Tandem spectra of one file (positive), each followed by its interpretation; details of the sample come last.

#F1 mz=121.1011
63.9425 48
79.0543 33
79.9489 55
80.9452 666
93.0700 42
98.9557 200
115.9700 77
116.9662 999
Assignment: Best ion formula, uncertain: C9H13+. The call may need more than this one scan. Much of the strong signal is not assigned to this ion.

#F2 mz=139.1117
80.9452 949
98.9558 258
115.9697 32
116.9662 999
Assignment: Best ion formula, uncertain: C9H15O+. The call may need more than this one scan. Much of the strong signal is not assigned to this ion.

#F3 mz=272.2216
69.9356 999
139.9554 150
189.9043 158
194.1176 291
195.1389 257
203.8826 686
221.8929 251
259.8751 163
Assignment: Composition C15H30NO3+; not identified further. Much of the strong signal is not assigned to this ion.
